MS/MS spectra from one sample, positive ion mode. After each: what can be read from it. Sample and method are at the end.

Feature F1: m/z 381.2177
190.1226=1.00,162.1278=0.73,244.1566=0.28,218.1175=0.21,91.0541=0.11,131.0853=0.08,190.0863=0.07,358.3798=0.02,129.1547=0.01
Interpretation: Ion C23H29N2O3+, likely [M+H]+ of C23H28N2O3; structure open. Estimated probability 0.72. tR 4.6 min.
Annotated peaks: 244.1566 C15H20N2O+• | 218.1175 C13H16NO2+ | 190.1226 C12H16NO+ | 190.0863 C11H12NO2+ | 162.1278 C11H16N+ | 131.0853 C10H11+ | 91.0541 C7H7+

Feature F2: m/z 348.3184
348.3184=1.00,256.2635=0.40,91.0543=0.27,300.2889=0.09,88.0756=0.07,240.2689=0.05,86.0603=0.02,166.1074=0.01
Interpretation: Low-mass fragments fit 91.0543 C7H7+, 88.0756 C4H10NO+, 86.0603 C4H8NO+. Often a marker: 91.0543 (benzyl or tropylium); isomers are possible. tR 4.8 min.

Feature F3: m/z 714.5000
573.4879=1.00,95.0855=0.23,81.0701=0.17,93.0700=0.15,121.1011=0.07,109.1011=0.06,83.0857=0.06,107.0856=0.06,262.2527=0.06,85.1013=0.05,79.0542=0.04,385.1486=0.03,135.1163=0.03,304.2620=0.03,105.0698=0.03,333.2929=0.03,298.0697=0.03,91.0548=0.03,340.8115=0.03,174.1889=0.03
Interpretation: Formula candidates: C39H74NO6P2+ 0.34. Low-mass fragments fit 121.1011 C9H13+, 109.1011 C8H13+, 107.0856 C8H11+, 95.0855 C7H11+, 93.0700 C7H9+, 85.1013 C6H13+, 83.0857 C6H11+, 81.0701 C6H9+. tR 4.8 min.

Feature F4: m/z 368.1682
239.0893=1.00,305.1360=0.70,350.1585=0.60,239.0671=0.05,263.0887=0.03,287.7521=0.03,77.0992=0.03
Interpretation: Formula candidates: C16H27NNaO7+ 0.70; C22H26NO2S+ 0.26. If right, neutral C16H27NO7, [M+Na]+. Assuming C16H27NNaO7+: main product ions: 350.1585 C16H25NNaO6+, 305.1360 C15H22NaO5+, 239.0893 C10H16NaO5+. Mass differences fit H2O to 350.1585. tR 5.0 min.

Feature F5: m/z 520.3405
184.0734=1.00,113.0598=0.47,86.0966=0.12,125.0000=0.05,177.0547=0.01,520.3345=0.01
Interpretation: Probably LPC 18:2, C26H50NO7P, as [M+H]+. Estimated probability 0.82. tR 5.0 min.
Annotated peaks: 520.3345 C26H51NO7P+ (precursor) | 184.0734 C5H15NO4P+ | 125.0000 C2H6O4P+ | 113.0598 C6H9O2+ | 86.0966 C5H12N+

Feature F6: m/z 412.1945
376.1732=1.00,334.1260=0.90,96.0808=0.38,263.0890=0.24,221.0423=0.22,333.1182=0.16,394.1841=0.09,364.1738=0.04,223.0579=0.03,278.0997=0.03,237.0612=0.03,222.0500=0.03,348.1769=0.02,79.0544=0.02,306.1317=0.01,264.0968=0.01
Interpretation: Ion C24H30NO3S+, likely [M+H]+ of C24H29NO3S; structure open. Estimated probability 0.88. tR 5.2 min.
Annotated peaks: 394.1841 C24H28NO2S+ | 376.1732 C24H26NOS+ | 364.1738 C23H26NOS+ | 334.1260 C21H20NOS+ | 333.1182 C21H19NOS+• | 263.0890 C18H15S+ | 221.0423 C15H9S+ | 96.0808 C6H10N+

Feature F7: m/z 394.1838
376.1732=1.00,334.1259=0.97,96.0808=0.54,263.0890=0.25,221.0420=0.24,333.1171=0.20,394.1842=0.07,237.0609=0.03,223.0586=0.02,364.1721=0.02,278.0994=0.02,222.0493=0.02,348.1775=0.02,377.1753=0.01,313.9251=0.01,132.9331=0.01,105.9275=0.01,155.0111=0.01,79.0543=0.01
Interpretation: Ion formula probably C24H28NO2S+. This ion alone may not settle the call. Estimated probability 0.86. tR 5.2 min.
Annotated peaks: 394.1842 C24H28NO2S+ (precursor) | 376.1732 C24H26NOS+ | 334.1259 C21H20NOS+ | 333.1171 C21H19NOS+• | 263.0890 C18H15S+ | 221.0420 C15H9S+ | 96.0808 C6H10N+

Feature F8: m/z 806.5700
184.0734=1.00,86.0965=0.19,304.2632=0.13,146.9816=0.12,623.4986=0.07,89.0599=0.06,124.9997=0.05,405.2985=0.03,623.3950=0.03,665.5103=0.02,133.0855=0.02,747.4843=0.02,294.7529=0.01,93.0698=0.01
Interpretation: Ion C46H81NO8P+, likely [M+H]+ of C46H80NO8P; structure open. Class: Glycerophospholipids. Estimated probability 0.89. tR 5.2 min.
Annotated peaks: 623.4986 C34H72O7P+ | 304.2632 C20H34NO+ | 184.0734 C5H15NO4P+ | 124.9997 C2H6O4P+ | 86.0965 C5H12N+

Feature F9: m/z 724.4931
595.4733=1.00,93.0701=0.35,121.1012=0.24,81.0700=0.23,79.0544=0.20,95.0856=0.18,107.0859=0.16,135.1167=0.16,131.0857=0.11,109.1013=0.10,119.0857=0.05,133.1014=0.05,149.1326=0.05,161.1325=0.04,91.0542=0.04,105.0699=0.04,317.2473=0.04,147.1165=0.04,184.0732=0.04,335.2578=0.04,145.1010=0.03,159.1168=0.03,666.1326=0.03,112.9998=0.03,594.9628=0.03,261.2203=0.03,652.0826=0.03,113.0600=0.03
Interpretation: Likely CCC=CCC=CCC=CCCCCCCCC(=O)OCC(COP(=O)(O)OC)OC(=O)CCCCCCCC=CCC=CCC=CCC or a close isomer (C40H67O8P, [M+NH4]+). Estimated probability 0.80. tR 5.3 min.
Annotated peaks: 595.4733 C39H63O4+ | 317.2473 C21H33O2+ | 161.1325 C12H17+ | 149.1326 C11H17+ | 135.1167 C10H15+ | 133.1014 C10H13+ | 131.0857 C10H11+ | 121.1012 C9H13+ | 119.0857 C9H11+ | 109.1013 C8H13+ | 107.0859 C8H11+ | 105.0699 C8H9+ | 95.0856 C7H11+ | 93.0701 C7H9+ | 91.0542 C7H7+ | 81.0700 C6H9+ | 79.0544 C6H7+
Candidates for C40H67O8P [M+NH4]+, with the chance of each: CCC=CCC=CCC=CCCCCCCCC(=O)OCC(COP(=O)(O)OC)OC(=O)CCCCCCCC=CCC=CCC=CCC: 0.80 | not listed: 0.20

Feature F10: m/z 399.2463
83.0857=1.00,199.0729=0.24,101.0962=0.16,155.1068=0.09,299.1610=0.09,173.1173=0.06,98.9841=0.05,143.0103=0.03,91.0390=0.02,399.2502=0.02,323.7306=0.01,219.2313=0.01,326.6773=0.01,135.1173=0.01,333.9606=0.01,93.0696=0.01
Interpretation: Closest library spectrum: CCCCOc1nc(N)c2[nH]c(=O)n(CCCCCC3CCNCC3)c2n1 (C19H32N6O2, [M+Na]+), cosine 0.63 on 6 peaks; too weak to name it. Low-mass fragments fit 173.1173 C9H17O3+, 155.1068 C9H15O2+, 101.0962 C6H13O+, 83.0857 C6H11+. tR 5.3 min.

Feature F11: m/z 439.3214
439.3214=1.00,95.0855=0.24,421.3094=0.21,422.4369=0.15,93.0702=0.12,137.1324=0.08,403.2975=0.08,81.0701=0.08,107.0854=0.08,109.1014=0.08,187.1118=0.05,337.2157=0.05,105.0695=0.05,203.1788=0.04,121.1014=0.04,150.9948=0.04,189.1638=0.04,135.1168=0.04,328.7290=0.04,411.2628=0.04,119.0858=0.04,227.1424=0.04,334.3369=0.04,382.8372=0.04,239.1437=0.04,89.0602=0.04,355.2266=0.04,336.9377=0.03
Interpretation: Ion formula probably C29H43O3+. Estimated probability 0.85. tR 5.3 min.
Annotated peaks: 439.3214 C29H43O3+ (precursor) | 421.3094 C29H41O2+ | 355.2266 C23H31O3+ | 337.2157 C23H29O2+ | 239.1437 C17H19O+ | 227.1424 C16H19O+ | 203.1788 C15H23+ | 189.1638 C14H21+ | 187.1118 C13H15O+ | 137.1324 C10H17+ | 135.1168 C10H15+ | 121.1014 C9H13+ | 119.0858 C9H11+ | 109.1014 C8H13+ | 107.0854 C8H11+ | 105.0695 C8H9+ | 95.0855 C7H11+ | 93.0702 C7H9+ | 81.0701 C6H9+

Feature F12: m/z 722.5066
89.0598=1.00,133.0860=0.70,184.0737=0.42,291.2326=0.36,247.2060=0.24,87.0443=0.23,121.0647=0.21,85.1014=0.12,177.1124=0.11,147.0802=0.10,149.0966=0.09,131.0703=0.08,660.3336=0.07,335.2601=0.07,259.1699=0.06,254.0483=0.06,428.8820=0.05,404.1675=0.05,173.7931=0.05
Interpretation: Low-mass fragments fit 149.0966 C10H13O+, 133.0860 C6H13O3+, 131.0703 C6H11O3+, 89.0598 C4H9O2+, 87.0443 C4H7O2+, 85.1014 C6H13+. Often a marker: 133.0860 (polyethylene glycol unit), 89.0598 (polyethylene glycol unit); isomers are possible. tR 5.3 min.

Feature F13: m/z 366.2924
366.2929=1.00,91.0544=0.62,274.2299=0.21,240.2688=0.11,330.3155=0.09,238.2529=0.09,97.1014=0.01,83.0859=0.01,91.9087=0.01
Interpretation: Ion C23H41ClN+, likely [M]+ of C23H41ClN; structure open. Class: Benzene and substituted derivatives. Estimated probability 0.87. tR 5.5 min.
Annotated peaks: 366.2929 C23H41ClN+ (precursor) | 330.3155 C23H40N+ | 274.2299 C16H33ClN+ | 240.2688 C16H34N+ | 238.2529 C16H32N+ | 91.0544 C7H7+
Candidates for C23H41ClN [M]+, with the chance of each: CCCCCCCCCCCCCC(Cl)[N+](C)(C)Cc1ccccc1 (in silico): 0.11 | CCCCCCCCCCCCC(Cl)C[N+](C)(C)Cc1ccccc1 (in silico): 0.04 | not listed: 0.85

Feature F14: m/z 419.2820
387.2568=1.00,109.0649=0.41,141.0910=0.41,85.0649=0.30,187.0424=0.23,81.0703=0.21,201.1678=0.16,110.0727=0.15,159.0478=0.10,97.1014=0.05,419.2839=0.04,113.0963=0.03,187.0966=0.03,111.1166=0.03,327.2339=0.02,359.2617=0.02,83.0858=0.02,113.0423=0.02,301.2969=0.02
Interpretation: Formula candidates: C22H43O5S+ 0.22. Mass differences fit CH4O to 387.2568. Low-mass fragments fit 141.0910 C8H13O2+, 109.0649 C7H9O+, 85.0649 C5H9O+, 81.0703 C6H9+. tR 5.5 min.

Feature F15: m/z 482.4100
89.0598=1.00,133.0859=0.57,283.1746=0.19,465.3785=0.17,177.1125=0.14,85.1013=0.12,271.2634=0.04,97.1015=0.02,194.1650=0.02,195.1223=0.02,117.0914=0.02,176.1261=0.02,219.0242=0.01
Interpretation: Low-mass fragments fit 133.0859 C6H13O3+, 89.0598 C4H9O2+, 85.1013 C6H13+. Often a marker: 133.0859 (polyethylene glycol unit), 89.0598 (polyethylene glycol unit); isomers are possible. tR 5.6 min.

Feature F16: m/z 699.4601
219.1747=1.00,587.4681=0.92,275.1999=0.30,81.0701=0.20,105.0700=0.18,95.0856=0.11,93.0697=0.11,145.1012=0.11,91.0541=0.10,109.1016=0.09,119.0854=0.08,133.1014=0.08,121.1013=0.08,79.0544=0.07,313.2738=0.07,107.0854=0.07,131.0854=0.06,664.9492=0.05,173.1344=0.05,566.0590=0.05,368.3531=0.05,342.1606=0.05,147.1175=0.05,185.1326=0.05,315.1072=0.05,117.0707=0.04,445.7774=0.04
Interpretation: Formula candidates: C38H68O9P+ 0.48. Low-mass fragments fit 145.1012 C11H13+, 133.1014 C10H13+, 131.0854 C10H11+, 121.1013 C9H13+, 119.0854 C9H11+, 109.1016 C8H13+, 107.0854 C8H11+, 105.0700 C8H9+, 95.0856 C7H11+, 93.0697 C7H9+, 91.0541 C7H7+, 81.0701 C6H9+, 79.0544 C6H7+. tR 5.7 min.

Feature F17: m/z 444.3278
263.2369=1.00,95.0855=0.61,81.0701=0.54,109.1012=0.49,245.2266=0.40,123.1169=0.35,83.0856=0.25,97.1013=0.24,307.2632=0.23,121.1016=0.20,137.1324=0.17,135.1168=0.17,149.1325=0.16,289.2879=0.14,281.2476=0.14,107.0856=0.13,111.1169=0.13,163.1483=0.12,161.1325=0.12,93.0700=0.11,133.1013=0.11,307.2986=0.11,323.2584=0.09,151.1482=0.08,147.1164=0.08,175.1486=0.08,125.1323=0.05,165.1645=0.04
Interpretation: Formula candidates: C31H42NO+ 0.34. Low-mass fragments fit 163.1483 C12H19+, 161.1325 C12H17+, 151.1482 C11H19+, 149.1325 C11H17+, 147.1164 C11H15+, 137.1324 C10H17+, 135.1168 C10H15+, 133.1013 C10H13+, 123.1169 C9H15+, 121.1016 C9H13+, 111.1169 C8H15+, 109.1012 C8H13+, 107.0856 C8H11+, 97.1013 C7H13+, 95.0855 C7H11+, 93.0700 C7H9+, 83.0856 C6H11+, 81.0701 C6H9+. tR 5.7 min.

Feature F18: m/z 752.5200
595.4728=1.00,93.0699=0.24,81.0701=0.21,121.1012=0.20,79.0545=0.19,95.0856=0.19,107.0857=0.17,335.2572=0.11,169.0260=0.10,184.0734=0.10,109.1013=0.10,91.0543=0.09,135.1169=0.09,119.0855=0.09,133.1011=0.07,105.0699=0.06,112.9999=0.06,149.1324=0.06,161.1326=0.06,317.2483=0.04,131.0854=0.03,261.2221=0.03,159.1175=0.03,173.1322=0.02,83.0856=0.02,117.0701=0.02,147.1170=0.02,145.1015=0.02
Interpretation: [M+NH4]+ of C42H71O8P; a weak lead is CCC=CCC=CCC=CCC=CCCCCC(=O)OC(COC(=O)CCCCCCCC=CCC=CCCCCCC)COP(=O)(O)OCC or something close to it. Estimated probability 0.52. tR 5.8 min.
Annotated peaks: 335.2572 C21H35O3+ | 184.0734 C5H15NO4P+ | 169.0260 C4H10O5P+ | 161.1326 C12H17+ | 149.1324 C11H17+ | 135.1169 C10H15+ | 133.1011 C10H13+ | 121.1012 C9H13+ | 119.0855 C9H11+ | 112.9999 CH6O4P+ | 109.1013 C8H13+ | 107.0857 C8H11+ | 105.0699 C8H9+ | 95.0856 C7H11+ | 93.0699 C7H9+ | 91.0543 C7H7+ | 81.0701 C6H9+ | 79.0545 C6H7+

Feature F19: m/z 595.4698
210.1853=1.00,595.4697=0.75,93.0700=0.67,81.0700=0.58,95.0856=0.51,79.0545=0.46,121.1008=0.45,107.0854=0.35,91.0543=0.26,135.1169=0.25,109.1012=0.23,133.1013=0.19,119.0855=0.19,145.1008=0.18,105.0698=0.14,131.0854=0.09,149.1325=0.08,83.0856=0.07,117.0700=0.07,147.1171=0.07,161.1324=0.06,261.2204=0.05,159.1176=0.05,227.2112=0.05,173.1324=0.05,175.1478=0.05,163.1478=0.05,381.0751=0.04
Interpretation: The ion is C39H63O4+. Class: Glycerolipids. Estimated probability 1.00. tR 5.9 min.
Annotated peaks: 595.4697 C39H63O4+ (precursor) | 261.2204 C18H29O+ | 175.1478 C13H19+ | 173.1324 C13H17+ | 163.1478 C12H19+ | 161.1324 C12H17+ | 159.1176 C12H15+ | 149.1325 C11H17+ | 147.1171 C11H15+ | 145.1008 C11H13+ | 135.1169 C10H15+ | 133.1013 C10H13+ | 131.0854 C10H11+ | 121.1008 C9H13+ | 119.0855 C9H11+ | 117.0700 C9H9+ | 109.1012 C8H13+ | 107.0854 C8H11+ | 105.0698 C8H9+ | 95.0856 C7H11+ | 93.0700 C7H9+ | 91.0543 C7H7+ | 83.0856 C6H11+ | 81.0700 C6H9+ | 79.0545 C6H7+

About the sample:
Organism: Cucumis melo
Instrument: Q Exactive
Time: 5 days
Material: root, end section
Data set: bacterized roots
